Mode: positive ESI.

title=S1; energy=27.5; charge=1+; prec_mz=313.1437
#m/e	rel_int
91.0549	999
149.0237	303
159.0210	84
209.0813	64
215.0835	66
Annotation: [M+H]+ of C19H20O4; probably Benzyl butyl phthalate, CCCCOC(=O)c1ccccc1C(=O)OCc1ccccc1 or a near isomer. Class: Benzene and substituted derivatives. Estimated probability 0.83. Eluted at 6.9 min.
Possible structures for C19H20O4 [M+H]+ (probability): Benzyl butyl phthalate, CCCCOC(=O)c1ccccc1C(=O)OCc1ccccc1 (0.83); other (0.17)
Peak formulas, by exact mass: 91.0549 C7H7+; 149.0237 C8H5O3+; 209.0813 C11H13O4+

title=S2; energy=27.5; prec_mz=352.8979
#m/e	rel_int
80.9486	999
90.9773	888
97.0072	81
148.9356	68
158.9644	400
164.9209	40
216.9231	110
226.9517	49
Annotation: Reads as inorganic or metal-containing ion. Estimated probability 0.80. Eluted at 6.9 min.

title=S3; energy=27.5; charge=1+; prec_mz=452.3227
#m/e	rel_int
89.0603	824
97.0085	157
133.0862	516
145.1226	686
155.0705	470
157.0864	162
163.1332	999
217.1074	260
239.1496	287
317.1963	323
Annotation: [M+NH4]+ of C22H42O8, probably Bis[2-(2-butoxyethoxy)ethyl] hexandioate, CCCCOCCOCCOC(=O)CCCCC(=O)OCCOCCOCCCC. Estimated probability 0.71. Eluted at 6.9 min.
Possible structures for C22H42O8 [M+NH4]+ (probability): Bis[2-(2-butoxyethoxy)ethyl] hexandioate, CCCCOCCOCCOC(=O)CCCCC(=O)OCCOCCOCCCC (0.71); other (0.29)
Peak formulas, by exact mass: 89.0603 C4H9O2+; 133.0862 C6H13O3+; 145.1226 C8H17O2+; 155.0705 C8H11O3+; 157.0864 C8H13O3+; 163.1332 C8H19O3+; 217.1074 C10H17O5+; 239.1496 C10H23O6+

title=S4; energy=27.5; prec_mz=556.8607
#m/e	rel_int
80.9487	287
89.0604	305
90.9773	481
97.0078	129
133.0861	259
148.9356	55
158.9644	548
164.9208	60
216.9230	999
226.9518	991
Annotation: Reads as inorganic or metal-containing ion. Estimated probability 0.80. Eluted at 6.9 min.

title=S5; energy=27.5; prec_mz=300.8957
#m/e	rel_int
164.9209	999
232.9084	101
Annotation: Reads as inorganic or metal-containing ion. Estimated probability 0.80. The spectrum may be mixed. Eluted at 6.9 min.

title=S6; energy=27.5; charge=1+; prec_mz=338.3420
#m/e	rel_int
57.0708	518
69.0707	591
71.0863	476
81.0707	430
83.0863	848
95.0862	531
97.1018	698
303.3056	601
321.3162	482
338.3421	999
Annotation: Tentatively the lipid FA 22:1 amide (C22H43NO, [M+H]+). Estimated probability 0.57. Eluted at 6.9 min.
Peak formulas, by exact mass: 57.0708 C4H9+; 69.0707 C5H9+; 71.0863 C5H11+; 81.0707 C6H9+; 83.0863 C6H11+; 95.0862 C7H11+; 97.1018 C7H13+; 303.3056 C22H39+ loss of H2O + NH3; 321.3162 C22H41O+ loss of NH3; 338.3421 precursor

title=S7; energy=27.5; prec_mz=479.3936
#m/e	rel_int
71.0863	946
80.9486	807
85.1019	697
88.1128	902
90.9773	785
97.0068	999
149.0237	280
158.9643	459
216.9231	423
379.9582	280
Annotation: Ion formula probably C29H52NO4+. What was isolated is the M+1 isotope of that ion. Eluted at 6.9 min.

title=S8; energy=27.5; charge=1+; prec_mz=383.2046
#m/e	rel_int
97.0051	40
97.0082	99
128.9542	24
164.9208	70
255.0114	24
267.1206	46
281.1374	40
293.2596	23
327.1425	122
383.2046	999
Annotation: The ion is C18H32NaO7+. This scan alone may not settle the call. Eluted at 6.9 min.

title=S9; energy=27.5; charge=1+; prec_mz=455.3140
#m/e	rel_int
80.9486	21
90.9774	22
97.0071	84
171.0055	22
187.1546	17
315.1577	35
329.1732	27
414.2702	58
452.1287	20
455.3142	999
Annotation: The ion is C27H44NaO4+. This scan alone may not settle the call. Eluted at 7.0 min.

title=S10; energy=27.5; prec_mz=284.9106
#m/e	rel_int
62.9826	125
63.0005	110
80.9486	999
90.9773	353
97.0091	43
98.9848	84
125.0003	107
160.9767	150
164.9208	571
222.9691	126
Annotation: Reads as inorganic or metal-containing ion. Estimated probability 0.80. The spectrum may be mixed. Eluted at 7.0 min.

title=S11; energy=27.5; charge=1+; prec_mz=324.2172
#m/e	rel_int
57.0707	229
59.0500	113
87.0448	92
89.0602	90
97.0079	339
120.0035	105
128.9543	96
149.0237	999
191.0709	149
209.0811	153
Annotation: C18H30NO4+; most likely C18H26O4 as [M+NH4]+. No structure assigned. Class: Benzene and substituted derivatives. This scan alone may not settle the call. Estimated probability 0.88. Eluted at 7.0 min.
Peak formulas, by exact mass: 57.0707 C4H9+; 59.0500 C3H7O+; 87.0448 C4H7O2+; 149.0237 C8H5O3+; 209.0811 C11H13O4+

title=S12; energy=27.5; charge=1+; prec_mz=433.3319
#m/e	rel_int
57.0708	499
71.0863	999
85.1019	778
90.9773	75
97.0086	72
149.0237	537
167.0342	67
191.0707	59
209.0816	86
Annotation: C27H45O4+; most likely C27H44O4 as [M+H]+. No structure assigned. Class: Benzene and substituted derivatives. Estimated probability 0.90. Eluted at 7.0 min.
Possible structures for C27H44O4 [M+H]+ (probability): CC(C)CCCCCCCOC(=O)c1ccccc1C(=O)OCCCCCCC(C)C (0.14); 2-O-decyl 1-O-nonyl benzene-1,2-dicarboxylate, CCCCCCCCCCOC(=O)c1ccccc1C(=O)OCCCCCCCCC (0.09); other (0.77)
Peak formulas, by exact mass: 57.0708 C4H9+; 71.0863 C5H11+; 85.1019 C6H13+; 149.0237 C8H5O3+; 167.0342 C8H7O4+; 191.0707 C11H11O3+; 209.0816 C11H13O4+

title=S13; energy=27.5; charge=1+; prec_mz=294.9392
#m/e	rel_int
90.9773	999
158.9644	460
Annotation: Reads as inorganic or metal-containing ion. Estimated probability 0.80. Eluted at 7.0 min.

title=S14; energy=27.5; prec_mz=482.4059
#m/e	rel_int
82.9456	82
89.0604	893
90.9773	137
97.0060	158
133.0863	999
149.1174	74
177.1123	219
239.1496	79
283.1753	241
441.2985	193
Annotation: C25H56NO7+; most likely C25H52O7 as [M+NH4]+. No structure assigned. Class: Organooxygen compounds. Estimated probability 0.88. Eluted at 7.0 min.
Possible structures for C25H52O7 [M+NH4]+ (probability): CCCCCCCCCCCCCOCCOCCOCCOCCOCCOCCO (0.27); CCCCCCCCCCCC(C)OCCOCCOCCOCCOCCOCCO (in silico) (0.08); other (0.65)
Peak formulas, by exact mass: 149.1174 C7H17O3+; 239.1496 C10H23O6+; 283.1753 C12H27O7+

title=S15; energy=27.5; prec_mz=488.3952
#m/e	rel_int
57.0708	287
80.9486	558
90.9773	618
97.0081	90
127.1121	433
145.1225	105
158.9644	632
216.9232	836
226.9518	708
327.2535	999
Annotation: Ion formula probably C27H54NO6+. The spectrum may be mixed. Eluted at 7.0 min.

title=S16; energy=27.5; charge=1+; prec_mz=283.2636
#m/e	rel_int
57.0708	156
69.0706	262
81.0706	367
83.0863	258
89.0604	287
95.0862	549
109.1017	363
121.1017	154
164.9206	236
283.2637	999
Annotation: C18H35O2+; most likely C18H34O2 as [M+H]+. No structure assigned. Estimated probability 0.79. Eluted at 7.1 min.
Peak formulas, by exact mass: 57.0708 C4H9+; 69.0706 C5H9+; 81.0706 C6H9+; 83.0863 C6H11+; 95.0862 C7H11+; 109.1017 C8H13+; 121.1017 C9H13+; 283.2637 precursor

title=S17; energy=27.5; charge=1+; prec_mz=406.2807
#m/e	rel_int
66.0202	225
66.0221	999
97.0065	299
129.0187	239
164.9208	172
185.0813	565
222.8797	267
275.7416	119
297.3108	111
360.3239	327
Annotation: Ion formula probably C20H40NO7+. This spectrum alone may not be enough to confirm it. Some main peaks are unassigned, so the spectrum may be mixed. Eluted at 7.1 min.

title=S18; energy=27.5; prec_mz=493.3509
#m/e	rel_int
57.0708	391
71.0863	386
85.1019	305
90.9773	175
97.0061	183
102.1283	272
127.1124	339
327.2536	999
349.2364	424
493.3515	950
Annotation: C27H50NaO6+; most likely C27H50O6 as [M+Na]+. No structure assigned. Class: Glycerolipids. Estimated probability 0.97. The spectrum may be mixed. Eluted at 7.1 min.
Peak formulas, by exact mass: 57.0708 C4H9+; 71.0863 C5H11+; 85.1019 C6H13+; 127.1124 C8H15O+; 327.2536 C19H35O4+; 349.2364 C19H34NaO4+; 493.3515 precursor

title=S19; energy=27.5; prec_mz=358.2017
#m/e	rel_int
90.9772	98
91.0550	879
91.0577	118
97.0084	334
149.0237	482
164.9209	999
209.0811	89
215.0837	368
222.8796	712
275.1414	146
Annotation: Ion formula probably C21H28NO4+. This spectrum alone may not be enough to confirm it. Some main peaks are unassigned, so the spectrum may be mixed. Eluted at 7.1 min.

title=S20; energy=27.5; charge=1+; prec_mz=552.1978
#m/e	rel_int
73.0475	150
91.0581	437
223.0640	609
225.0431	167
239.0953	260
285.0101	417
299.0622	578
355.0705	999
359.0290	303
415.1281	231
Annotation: Reads as siloxane background ion. Estimated probability 0.95. Eluted at 7.1 min.

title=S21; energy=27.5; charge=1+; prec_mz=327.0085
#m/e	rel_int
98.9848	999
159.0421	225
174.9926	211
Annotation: Ion formula probably C9H19Cl3O4P+. Eluted at 7.1 min.

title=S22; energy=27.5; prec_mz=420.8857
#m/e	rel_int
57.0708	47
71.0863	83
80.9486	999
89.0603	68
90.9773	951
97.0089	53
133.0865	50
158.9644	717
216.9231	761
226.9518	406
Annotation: Reads as inorganic or metal-containing ion. Estimated probability 0.80. Eluted at 7.1 min.

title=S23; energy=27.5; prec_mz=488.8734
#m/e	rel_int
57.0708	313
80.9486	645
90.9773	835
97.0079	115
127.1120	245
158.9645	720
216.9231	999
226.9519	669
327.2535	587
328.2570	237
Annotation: Reads as inorganic or metal-containing ion. Estimated probability 0.80. Eluted at 7.1 min.

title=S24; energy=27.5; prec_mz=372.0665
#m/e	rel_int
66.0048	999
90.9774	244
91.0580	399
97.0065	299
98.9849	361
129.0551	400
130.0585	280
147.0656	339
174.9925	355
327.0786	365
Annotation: Small ions: 147.0656 C6H11O4+, 129.0551 C6H9O3+. The spectrum may be mixed. Eluted at 7.1 min.

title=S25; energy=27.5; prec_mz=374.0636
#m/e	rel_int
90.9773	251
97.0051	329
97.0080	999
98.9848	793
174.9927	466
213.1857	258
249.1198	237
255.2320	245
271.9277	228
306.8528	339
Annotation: Reads as inorganic or metal-containing ion. This scan alone may not settle the call. Estimated probability 0.78. Eluted at 7.1 min.

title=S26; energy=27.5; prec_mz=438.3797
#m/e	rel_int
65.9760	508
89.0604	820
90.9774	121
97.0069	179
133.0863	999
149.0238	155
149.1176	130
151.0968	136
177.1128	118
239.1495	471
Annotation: C23H52NO6+; most likely C23H48O6 as [M+NH4]+. No structure assigned. Class: Organooxygen compounds. Estimated probability 0.83. Eluted at 7.1 min.
Possible structures for C23H48O6 [M+NH4]+ (probability): 2-[2-[2-[2-(2-tridecoxyethoxy)ethoxy]ethoxy]ethoxy]ethanol, CCCCCCCCCCCCCOCCOCCOCCOCCOCCO (0.13); CCCCCCCCCCCC(C)OCCOCCOCCOCCOCCO (in silico) (0.08); CCCCCCCC(CCCCC)OCCOCCOCCOCCOCCO (0.03); other (0.76)
Peak formulas, by exact mass: 149.1176 C7H17O3+; 151.0968 C6H15O4+; 239.1495 C10H23O6+

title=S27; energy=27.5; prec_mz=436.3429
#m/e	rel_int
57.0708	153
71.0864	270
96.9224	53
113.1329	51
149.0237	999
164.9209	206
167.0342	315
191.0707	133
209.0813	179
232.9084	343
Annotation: [M+NH4]+ of C26H42O4; a weak lead is Diisononyl phthalate, CC(C)CCCCCCOC(=O)c1ccccc1C(=O)OCCCCCCC(C)C or something close to it. Class: Benzene and substituted derivatives. Estimated probability 0.68. Eluted at 7.1 min.
Possible structures for C26H42O4 [M+NH4]+ (probability): Diisononyl phthalate, CC(C)CCCCCCOC(=O)c1ccccc1C(=O)OCCCCCCC(C)C (0.27); 3-O-pentadecyl 1-O-propyl benzene-1,3-dicarboxylate, CCCCCCCCCCCCCCCOC(=O)c1cccc(C(=O)OCCC)c1 (0.03); Dinonyl phthalate, CCCCCCCCCOC(=O)c1ccccc1C(=O)OCCCCCCCCC (0.03); Octyl decyl phthalate, CCCCCCCCCCOC(=O)c1ccccc1C(=O)OCCCCCCCC (0.03); other (0.64)
Peak formulas, by exact mass: 57.0708 C4H9+; 71.0864 C5H11+; 113.1329 C8H17+; 149.0237 C8H5O3+; 167.0342 C8H7O4+; 191.0707 C11H11O3+; 209.0813 C11H13O4+

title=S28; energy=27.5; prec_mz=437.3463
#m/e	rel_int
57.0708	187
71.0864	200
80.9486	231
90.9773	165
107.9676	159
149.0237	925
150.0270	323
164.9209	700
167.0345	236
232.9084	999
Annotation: The ion is C26H46NO4+. What was isolated is the M+1 isotope of that ion. Eluted at 7.1 min.

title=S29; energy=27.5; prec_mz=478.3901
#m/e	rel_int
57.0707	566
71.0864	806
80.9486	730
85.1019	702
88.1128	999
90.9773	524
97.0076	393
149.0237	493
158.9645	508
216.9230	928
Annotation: Ion formula probably C29H52NO4+. This scan alone may not settle the call. Some main peaks are unassigned, so the spectrum may be mixed. Eluted at 7.1 min.

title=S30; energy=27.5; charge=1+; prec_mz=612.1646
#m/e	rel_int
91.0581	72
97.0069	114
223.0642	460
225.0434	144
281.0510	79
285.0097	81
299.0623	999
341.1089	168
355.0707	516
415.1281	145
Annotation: Reads as siloxane background ion. Estimated probability 0.95. Eluted at 7.2 min.

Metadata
Organism: Homo sapiens
Acquired on: Thermo Q Exactive Orbitrap
Preparation in this study: 8 spheroids per sample; 3-phase extraction (hexane, ethyl acetate, ACN, aqueous) with SPLASH internal standards; reversed-phase C18 LC, Q Exactive Orbitrap, positive mode, dd-MS2.
Sample metadata: extract: ACN phase; strain: TERT-hWA; material: Adipocyte spheroids; treatment: adipogenic differentiation cocktail; method: ACN phase; reversed phase C18; positive mode; time: day 6
Data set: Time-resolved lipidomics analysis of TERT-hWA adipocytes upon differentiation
